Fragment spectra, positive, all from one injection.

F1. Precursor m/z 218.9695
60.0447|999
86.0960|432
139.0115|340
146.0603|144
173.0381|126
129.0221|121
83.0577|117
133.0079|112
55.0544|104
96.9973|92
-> Mass differences fit SO3 to 139.0115.

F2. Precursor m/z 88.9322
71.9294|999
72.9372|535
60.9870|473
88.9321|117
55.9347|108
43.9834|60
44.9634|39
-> Reads as inorganic or metal-containing ion. Confidence 0.80.

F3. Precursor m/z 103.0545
77.0384|999 C6H5+ (loss of C2H2)
103.0536|174 C8H7+ (precursor)
51.0231|118 C4H3+ (loss of C4H4)
-> Best ion formula, uncertain: C8H7+. Likely class: Benzene and substituted derivatives. Confidence 0.81.

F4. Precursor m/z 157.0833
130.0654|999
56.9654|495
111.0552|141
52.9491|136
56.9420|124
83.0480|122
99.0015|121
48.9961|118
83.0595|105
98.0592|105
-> Fragments with one fitting formula: 111.0552 C5H7N2O+, 83.0595 C4H7N2+.

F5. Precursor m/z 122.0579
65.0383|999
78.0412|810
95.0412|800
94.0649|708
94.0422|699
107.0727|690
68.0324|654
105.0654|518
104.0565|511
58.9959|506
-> Fragments with one fitting formula: 94.0649 C6H8N+, 65.0383 C5H5+.

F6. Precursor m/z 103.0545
77.0386|999 C6H5+ (loss of C2H2)
103.0540|121 C8H7+ (precursor)
51.0234|102 C4H3+ (loss of C4H4)
60.0018|32
-> Best ion formula, uncertain: C8H7+. Confidence 0.81.

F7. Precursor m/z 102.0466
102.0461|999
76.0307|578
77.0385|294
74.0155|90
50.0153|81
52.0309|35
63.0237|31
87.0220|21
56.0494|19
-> Mass differences fit C2H4 to 74.0155.

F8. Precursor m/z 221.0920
158.0597|999 C10H8NO+ (loss of CH5NO2)
175.0867|622 C10H11N2O+ (loss of CH2O2)
132.0437|461 C8H6NO+ (loss of C3H7NO2)
130.0647|350 C9H8N+ (loss of C2H5NO3)
157.0763|333 C10H9N2+ (loss of CH2O2 + H2O)
94.0647|117 C6H8N+
148.9678|59
77.0397|48
221.0901|34 C11H13N2O3+ (precursor)
41.0396|33
-> Tentatively Oxindolylalanine, NC(CC1C(=O)Nc2ccccc21)C(=O)O (C11H12N2O3, [M+H]+). Confidence 0.61.
Structure candidates for C11H12N2O3 [M+H]+, most likely first: Oxindolylalanine, NC(CC1C(=O)Nc2ccccc21)C(=O)O 0.61 | O=C(O)C1CC2c3ccccc3NOC2N1 0.04 | 2-(3-amino-2-oxo-3,4-dihydro-1H-quinolin-4-yl)acetic acid, NC1C(=O)Nc2ccccc2C1CC(=O)O 0.04 | O=C(O)C1CC2(O)c3ccccc3NC2N1 0.03 | other 0.28

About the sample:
Organism or sample type: Homo sapiens
Acquired on: 6545 Q-TOF LC/MS
Data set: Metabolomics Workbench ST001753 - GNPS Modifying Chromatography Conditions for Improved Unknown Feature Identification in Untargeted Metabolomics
